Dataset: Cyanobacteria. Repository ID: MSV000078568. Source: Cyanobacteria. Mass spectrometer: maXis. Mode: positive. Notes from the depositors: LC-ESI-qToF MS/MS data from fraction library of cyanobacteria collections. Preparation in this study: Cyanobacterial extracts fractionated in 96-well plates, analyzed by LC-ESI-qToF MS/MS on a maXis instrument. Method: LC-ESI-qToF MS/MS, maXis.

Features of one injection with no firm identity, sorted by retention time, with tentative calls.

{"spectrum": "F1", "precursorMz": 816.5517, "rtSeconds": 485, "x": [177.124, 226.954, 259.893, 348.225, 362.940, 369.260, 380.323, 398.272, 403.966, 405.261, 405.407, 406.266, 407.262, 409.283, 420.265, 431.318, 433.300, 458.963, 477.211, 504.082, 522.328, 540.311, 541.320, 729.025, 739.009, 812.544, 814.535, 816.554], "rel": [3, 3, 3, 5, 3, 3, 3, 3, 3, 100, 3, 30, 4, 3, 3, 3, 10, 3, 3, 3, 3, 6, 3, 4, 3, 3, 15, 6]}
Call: Best ion formula, uncertain: C44H80O11P+.

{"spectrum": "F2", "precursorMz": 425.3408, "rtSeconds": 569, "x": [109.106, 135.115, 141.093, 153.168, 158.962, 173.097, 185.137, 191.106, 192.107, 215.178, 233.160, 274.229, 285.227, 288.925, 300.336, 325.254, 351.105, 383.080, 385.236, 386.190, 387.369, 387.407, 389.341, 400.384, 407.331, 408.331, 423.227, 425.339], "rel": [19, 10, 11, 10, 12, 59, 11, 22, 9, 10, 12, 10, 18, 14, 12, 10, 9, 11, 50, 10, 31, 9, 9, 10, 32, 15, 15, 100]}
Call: Best ion formula, uncertain: C29H45O2+. Some main peaks are unassigned, so the spectrum may be mixed.

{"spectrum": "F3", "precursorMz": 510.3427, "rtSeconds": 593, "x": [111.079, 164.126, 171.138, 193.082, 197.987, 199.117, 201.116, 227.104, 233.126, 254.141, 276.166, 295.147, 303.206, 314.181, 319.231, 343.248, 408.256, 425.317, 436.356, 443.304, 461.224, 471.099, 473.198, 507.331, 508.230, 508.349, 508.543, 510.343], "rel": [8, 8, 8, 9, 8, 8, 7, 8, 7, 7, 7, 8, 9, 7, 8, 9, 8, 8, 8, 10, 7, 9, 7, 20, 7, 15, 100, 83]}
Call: Best ion formula, uncertain: C28H48NO7+. The call may need more than this one scan.

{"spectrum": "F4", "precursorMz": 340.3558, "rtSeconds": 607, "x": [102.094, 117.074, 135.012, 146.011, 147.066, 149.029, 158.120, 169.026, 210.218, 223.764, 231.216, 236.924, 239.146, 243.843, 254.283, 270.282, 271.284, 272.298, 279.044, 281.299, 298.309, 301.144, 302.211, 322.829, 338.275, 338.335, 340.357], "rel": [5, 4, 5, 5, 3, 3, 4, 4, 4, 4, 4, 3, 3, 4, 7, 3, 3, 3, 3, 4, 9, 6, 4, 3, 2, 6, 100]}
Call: Best ion formula, uncertain: C22H46NO+. A better scan would help confirm this.

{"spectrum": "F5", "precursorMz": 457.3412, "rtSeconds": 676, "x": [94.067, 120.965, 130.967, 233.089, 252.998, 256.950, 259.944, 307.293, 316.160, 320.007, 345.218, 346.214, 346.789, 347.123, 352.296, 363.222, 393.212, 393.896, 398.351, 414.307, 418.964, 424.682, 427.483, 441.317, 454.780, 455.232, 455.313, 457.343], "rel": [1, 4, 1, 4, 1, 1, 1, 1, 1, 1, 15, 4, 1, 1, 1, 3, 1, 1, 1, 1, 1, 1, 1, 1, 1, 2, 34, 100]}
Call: Ion formula C24H51NaO4P+; adduct and structure open.

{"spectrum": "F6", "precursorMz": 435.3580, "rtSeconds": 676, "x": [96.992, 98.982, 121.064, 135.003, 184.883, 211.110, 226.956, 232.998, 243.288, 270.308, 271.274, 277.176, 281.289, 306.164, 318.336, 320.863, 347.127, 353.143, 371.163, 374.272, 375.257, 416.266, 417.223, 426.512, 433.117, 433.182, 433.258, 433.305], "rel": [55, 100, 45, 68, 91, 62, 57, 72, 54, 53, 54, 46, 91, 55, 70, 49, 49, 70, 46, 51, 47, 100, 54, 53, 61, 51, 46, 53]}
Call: Best ion formula, uncertain: C24H52O4P+. Some main peaks are unassigned, so the spectrum may be mixed.
